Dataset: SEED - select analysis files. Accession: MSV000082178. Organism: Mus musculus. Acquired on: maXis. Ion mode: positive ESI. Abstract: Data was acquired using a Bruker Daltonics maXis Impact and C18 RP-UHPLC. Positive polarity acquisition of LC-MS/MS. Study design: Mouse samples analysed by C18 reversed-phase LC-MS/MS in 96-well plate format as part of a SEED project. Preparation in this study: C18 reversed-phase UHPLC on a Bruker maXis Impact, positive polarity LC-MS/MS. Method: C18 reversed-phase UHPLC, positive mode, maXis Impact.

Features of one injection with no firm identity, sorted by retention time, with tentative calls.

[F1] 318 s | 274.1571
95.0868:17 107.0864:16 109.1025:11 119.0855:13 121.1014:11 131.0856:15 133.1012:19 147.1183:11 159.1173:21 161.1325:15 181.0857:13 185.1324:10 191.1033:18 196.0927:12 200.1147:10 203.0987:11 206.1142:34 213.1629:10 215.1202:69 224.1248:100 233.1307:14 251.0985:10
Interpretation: By mass alone: 159.1173 C12H15+, 133.1012 C10H13+, 131.0856 C10H11+, 121.1014 C9H13+, 119.0855 C9H11+, 107.0864 C8H11+. No formula scored well. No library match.

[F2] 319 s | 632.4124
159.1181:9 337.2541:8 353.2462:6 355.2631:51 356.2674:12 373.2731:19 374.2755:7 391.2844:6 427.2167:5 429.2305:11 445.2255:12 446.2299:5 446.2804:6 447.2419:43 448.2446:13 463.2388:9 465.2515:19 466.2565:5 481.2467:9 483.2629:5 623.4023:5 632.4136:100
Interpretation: No formula scored well. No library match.

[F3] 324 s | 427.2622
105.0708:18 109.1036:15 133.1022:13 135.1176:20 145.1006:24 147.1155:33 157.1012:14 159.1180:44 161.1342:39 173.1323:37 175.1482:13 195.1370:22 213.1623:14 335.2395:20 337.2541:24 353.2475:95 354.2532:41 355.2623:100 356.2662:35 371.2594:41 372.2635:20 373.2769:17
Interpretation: By mass alone: 159.1180 C12H15+, 157.1012 C12H13+, 135.1176 C10H15+, 133.1022 C10H13+, 105.0708 C8H9+. No formula scored well. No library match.

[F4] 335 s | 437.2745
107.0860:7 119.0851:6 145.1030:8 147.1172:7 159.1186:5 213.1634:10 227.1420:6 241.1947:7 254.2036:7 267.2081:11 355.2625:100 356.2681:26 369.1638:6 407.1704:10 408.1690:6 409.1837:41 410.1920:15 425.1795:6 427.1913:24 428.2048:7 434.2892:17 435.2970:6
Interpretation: By mass alone: 147.1172 C11H15+, 107.0860 C8H11+. No formula scored well. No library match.

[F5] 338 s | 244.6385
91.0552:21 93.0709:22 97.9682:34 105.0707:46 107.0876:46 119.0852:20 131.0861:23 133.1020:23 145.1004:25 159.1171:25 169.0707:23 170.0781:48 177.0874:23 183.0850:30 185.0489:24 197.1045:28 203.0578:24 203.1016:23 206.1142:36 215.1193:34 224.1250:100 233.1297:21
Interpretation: No formula scored well. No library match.

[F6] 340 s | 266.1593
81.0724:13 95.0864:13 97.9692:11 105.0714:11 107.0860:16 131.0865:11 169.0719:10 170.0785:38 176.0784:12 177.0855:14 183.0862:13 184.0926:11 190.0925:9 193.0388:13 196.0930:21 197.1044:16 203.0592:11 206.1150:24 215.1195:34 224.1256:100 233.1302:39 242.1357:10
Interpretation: By mass alone: 131.0865 C10H11+, 107.0860 C8H11+, 95.0864 C7H11+. No formula scored well. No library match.

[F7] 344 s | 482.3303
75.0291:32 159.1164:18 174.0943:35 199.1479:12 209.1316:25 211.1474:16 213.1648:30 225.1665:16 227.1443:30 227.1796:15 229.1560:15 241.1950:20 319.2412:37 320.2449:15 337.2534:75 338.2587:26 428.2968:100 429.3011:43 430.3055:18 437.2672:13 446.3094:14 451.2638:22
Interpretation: Precursor loses 2 H2O to 446.3094. No formula scored well. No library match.

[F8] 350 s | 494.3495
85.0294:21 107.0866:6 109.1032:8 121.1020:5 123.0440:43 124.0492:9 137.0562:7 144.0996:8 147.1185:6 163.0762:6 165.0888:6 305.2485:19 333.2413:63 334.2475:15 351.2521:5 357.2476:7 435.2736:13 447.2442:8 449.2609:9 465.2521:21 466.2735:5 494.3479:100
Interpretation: Tentative composition C28H48NO6+.

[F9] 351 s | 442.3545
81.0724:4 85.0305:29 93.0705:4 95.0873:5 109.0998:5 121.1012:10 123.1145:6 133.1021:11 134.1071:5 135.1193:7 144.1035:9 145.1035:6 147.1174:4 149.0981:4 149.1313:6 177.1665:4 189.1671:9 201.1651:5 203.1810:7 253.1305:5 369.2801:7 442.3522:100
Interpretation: By mass alone: 147.1174 C11H15+, 133.1021 C10H13+, 121.1012 C9H13+, 93.0705 C7H9+. No formula scored well. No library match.

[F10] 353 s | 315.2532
67.0568:16 79.0562:20 81.0720:73 91.0558:17 93.0716:36 95.0870:100 105.0711:18[C8H9+] 107.0865:39[C8H11+] 109.1022:90[C8H13+] 119.0867:28[C9H11+ (C9H24O4 lost)] 121.1017:46[C9H13+ (C9H22O4 lost)] 123.1173:27[C9H15+ (C9H20O4 lost)] 131.0858:22[C10H11+ (C8H24O4 lost)] 133.1017:24[C10H13+ (C8H22O4 lost)] 135.1177:47[C10H15+ (C8H20O4 lost)] 145.1016:21[C11H13+ (C7H22O4 lost)] 147.1177:30[C11H15+ (C7H20O4 lost)] 149.1326:20[C11H17+ (C7H18O4 lost)] 155.1077:16[C9H15O2+ (C9H20O2 lost)] 161.1331:26[C12H17+ (C6H18O4 lost)] 261.2206:24 279.2321:21[C18H31O2+ (2 H2O lost)]
Interpretation: Ion C18H35O4+, likely [M+H]+ of C18H34O4; structure open.
Possible structures for C18H34O4 [M+H]+ (probability): 18-hydroxy-(9,10)-epoxy-octadecanoate, O=C(O)CCCCCCCC1OC1CCCCCCCCO 0.11; something else 0.89

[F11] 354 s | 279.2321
67.0574:27 79.0569:27 81.0719:56 91.0562:17 93.0707:36[C7H9+ (C11H22O2 lost)] 95.0867:100[C7H11+ (C11H20O2 lost)] 105.0711:18[C8H9+ (C10H22O2 lost)] 107.0863:32[C8H11+ (C10H20O2 lost)] 109.1020:45[C8H13+ (C10H18O2 lost)] 119.0868:17[C9H11+ (C9H20O2 lost)] 121.1013:31[C9H13+ (C9H18O2 lost)] 123.1164:12[C9H15+ (C9H16O2 lost)] 131.0861:19[C10H11+ (C8H20O2 lost)] 133.1014:23[C10H13+ (C8H18O2 lost)] 135.0812:12[C9H11O+ (C9H20O lost)] 135.1163:35[C10H15+ (C8H16O2 lost)] 147.1177:14[C11H15+ (C7H16O2 lost)] 149.1324:15[C11H17+ (C7H14O2 lost)] 161.1333:21[C12H17+ (C6H14O2 lost)] 224.1247:15 261.2206:14 279.2313:16[C18H31O2+ precursor]
Interpretation: The ion is C18H31O2+. Likely class: Fatty Acyls. This scan alone may not settle the call.

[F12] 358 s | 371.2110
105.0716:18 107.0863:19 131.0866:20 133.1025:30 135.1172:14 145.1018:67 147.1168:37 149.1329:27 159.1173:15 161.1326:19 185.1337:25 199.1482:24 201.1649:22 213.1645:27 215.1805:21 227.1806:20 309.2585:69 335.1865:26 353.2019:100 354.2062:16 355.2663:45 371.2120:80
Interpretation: Precursor loses H2O to 353.2019. By mass alone: 161.1326 C12H17+, 159.1173 C12H15+, 149.1329 C11H17+, 147.1168 C11H15+, 145.1018 C11H13+, 135.1172 C10H15+, 131.0866 C10H11+, 107.0863 C8H11+. No formula scored well. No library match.

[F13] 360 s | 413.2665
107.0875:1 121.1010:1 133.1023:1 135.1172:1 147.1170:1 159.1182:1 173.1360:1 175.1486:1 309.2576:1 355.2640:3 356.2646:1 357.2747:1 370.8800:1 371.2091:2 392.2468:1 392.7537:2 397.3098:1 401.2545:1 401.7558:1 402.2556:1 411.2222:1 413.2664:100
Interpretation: [M+Na]+ of C24H38O4; best candidate, uncertain: 12-Ketolithocholic acid, CC(CCC(=O)O)C1CCC2C3CCC4CC(O)CCC4(C)C3CC(=O)C12C.

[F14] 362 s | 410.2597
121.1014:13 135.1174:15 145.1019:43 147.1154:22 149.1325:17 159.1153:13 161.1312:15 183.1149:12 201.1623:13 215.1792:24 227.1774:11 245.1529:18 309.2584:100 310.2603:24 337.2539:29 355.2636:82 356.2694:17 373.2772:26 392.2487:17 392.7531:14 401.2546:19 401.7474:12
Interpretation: By mass alone: 149.1325 C11H17+, 145.1019 C11H13+, 135.1174 C10H15+, 121.1014 C9H13+. No formula scored well. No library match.

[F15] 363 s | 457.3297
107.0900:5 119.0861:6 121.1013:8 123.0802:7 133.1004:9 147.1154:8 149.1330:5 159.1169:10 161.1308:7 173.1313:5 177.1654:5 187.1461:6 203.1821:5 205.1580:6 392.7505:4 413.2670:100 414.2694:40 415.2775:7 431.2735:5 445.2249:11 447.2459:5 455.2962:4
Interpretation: Tentative composition C29H45O4+. This scan alone may not settle the call.

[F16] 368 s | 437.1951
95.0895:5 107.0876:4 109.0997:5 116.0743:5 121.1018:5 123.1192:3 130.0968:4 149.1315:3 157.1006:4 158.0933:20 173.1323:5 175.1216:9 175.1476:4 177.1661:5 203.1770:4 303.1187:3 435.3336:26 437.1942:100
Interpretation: Tentative composition C24H30NaO6+. This scan alone may not settle the call.

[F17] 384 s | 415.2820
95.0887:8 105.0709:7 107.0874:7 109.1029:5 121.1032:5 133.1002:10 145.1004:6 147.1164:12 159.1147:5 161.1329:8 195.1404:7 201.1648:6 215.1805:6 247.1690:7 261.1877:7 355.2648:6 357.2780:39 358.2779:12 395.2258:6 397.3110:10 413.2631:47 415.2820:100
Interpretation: The ion is C24H40NaO4+. This scan alone may not settle the call.

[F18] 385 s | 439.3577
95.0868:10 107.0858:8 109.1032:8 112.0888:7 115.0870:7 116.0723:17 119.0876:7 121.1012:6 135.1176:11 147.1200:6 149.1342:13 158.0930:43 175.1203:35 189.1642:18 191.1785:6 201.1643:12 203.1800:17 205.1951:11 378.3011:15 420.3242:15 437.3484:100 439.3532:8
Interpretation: The ion is C30H47O2+. This scan alone may not settle the call. Some main peaks are unassigned, so the spectrum may be mixed.

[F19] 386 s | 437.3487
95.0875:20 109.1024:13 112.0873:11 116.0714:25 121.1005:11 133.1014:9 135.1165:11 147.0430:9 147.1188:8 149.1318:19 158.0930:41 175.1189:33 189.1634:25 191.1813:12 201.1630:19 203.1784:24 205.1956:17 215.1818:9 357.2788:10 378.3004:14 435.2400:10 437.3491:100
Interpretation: Likely the lipid FA 18:2 amide of arginine (C24H44N4O3, [M+H]+).

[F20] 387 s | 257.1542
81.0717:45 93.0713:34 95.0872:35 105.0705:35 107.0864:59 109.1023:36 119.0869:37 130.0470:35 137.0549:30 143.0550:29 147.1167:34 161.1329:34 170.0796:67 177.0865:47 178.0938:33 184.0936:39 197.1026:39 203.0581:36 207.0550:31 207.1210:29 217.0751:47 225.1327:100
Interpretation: By mass alone: 161.1329 C12H17+, 147.1167 C11H15+, 107.0864 C8H11+, 105.0705 C8H9+. No formula scored well. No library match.

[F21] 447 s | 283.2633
69.0724:51 79.0556:34 81.0717:53 83.0876:80 93.0708:80[C7H9+ (C11H26O2 lost)] 95.0872:68 97.0660:35[C6H9O+ (C12H26O lost)] 97.1024:62[C7H13+ (C11H22O2 lost)] 107.0866:82[C8H11+ (C10H24O2 lost)] 109.1021:52[C8H13+ (C10H22O2 lost)] 111.0812:29[C7H11O+ (C11H24O lost)] 111.1172:16[C8H15+ (C10H20O2 lost)] 121.1019:100[C9H13+ (C9H22O2 lost)] 125.0961:29[C8H13O+ (C10H22O lost)] 135.1170:87[C10H15+ (C8H20O2 lost)] 139.1127:19[C9H15O+ (C9H20O lost)] 149.1328:66[C11H17+ (C7H18O2 lost)] 153.1268:22 163.1482:38 177.1641:21 191.1800:15 247.2442:17
Interpretation: The ion is C18H35O2+. This scan alone may not settle the call.

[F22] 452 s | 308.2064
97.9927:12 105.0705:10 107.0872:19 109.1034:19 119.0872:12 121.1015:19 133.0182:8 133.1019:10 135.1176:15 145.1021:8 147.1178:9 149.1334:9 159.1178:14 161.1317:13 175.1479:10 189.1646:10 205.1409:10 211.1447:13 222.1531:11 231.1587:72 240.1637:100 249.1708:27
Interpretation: By mass alone: 159.1178 C12H15+, 149.1334 C11H17+, 147.1178 C11H15+, 145.1021 C11H13+, 135.1176 C10H15+, 133.1019 C10H13+, 121.1015 C9H13+, 105.0705 C8H9+. No formula scored well. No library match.
